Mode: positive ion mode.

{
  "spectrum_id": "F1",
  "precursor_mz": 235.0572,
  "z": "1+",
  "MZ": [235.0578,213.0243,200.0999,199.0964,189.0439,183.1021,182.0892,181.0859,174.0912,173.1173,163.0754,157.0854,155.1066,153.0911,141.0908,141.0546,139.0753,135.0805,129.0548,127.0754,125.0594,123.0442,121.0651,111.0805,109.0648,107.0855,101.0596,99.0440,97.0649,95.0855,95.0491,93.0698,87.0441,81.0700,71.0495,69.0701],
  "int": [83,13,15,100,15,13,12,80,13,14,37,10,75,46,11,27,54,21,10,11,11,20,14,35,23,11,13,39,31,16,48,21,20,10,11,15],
  "assignment": ["precursor","","","","","","","","","","","","","","","C7H9O3+ (loss of C3H3NaO2)","C8H11O2+ (loss of C2HNaO3)","","C6H9O3+ (loss of C4H3NaO2)","C7H11O2+ (loss of C3HNaO3)","C7H9O2+ (loss of C3H3NaO3)","C7H7O2+ (loss of C3H5NaO3)","C8H9O+ (loss of C2H3NaO4)","C7H11O+ (loss of C3HNaO4)","C7H9O+ (loss of C3H3NaO4)","C8H11+ (loss of C2HNaO5)","C5H9O2+ (loss of C5H3NaO3)","C5H7O2+ (loss of C5H5NaO3)","C6H9O+ (loss of C4H3NaO4)","C7H11+ (loss of C3HNaO5)","C6H7O+ (loss of C4H5NaO4)","C7H9+ (loss of C3H3NaO5)","C4H7O2+ (loss of C6H5NaO3)","C6H9+ (loss of C4H3NaO5)","C4H7O+ (loss of C6H5NaO4)","C5H9+ (loss of C5H3NaO5)"]
}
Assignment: Best ion formula, uncertain: C10H12NaO5+. This ion alone may not settle the call. Observed at 0.8 min.

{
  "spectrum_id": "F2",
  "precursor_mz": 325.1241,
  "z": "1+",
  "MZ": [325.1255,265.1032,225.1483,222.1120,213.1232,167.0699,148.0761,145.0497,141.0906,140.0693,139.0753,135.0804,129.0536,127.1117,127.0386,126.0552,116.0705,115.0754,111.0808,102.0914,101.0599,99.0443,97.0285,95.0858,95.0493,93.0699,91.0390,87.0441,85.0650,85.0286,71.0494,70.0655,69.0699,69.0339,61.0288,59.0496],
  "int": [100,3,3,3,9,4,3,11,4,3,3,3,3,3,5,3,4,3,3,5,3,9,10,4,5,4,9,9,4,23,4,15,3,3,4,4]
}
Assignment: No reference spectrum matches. No confident formula. Losses from the precursor: C2H4O2 to 265.1032. By mass alone: 116.0705 C5H10NO2+, 111.0808 C7H11O+, 95.0858 C7H11+, 93.0699 C7H9+, 91.0390 C3H7O3+, 87.0441 C4H7O2+, 85.0286 C4H5O2+, 70.0655 C4H8N+, 69.0699 C5H9+, 69.0339 C4H5O+, 61.0288 C2H5O2+, 59.0496 C3H7O+. Often a marker: 70.0655 (proline immonium); isomers are possible. Observed at 0.7 min.

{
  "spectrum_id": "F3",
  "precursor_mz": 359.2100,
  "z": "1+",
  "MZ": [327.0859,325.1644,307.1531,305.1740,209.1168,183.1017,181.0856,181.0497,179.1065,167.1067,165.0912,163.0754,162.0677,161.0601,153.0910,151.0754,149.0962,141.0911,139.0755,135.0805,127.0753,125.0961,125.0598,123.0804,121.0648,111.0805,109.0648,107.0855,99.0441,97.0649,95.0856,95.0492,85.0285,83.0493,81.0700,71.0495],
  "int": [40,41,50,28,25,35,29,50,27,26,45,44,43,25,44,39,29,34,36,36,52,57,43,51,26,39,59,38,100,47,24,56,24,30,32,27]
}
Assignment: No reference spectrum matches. No confident formula. By mass alone: 107.0855 C8H11+, 95.0856 C7H11+, 85.0285 C4H5O2+, 81.0700 C6H9+, 71.0495 C4H7O+. Observed at 2.1 min.

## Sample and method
Organism or sample type: Homo sapiens
MS platform: Q Exactive
Extract: ethanol-water (9:1)
Time: day 7
Method: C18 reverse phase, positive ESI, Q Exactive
Material: oral cavity swab
MassIVE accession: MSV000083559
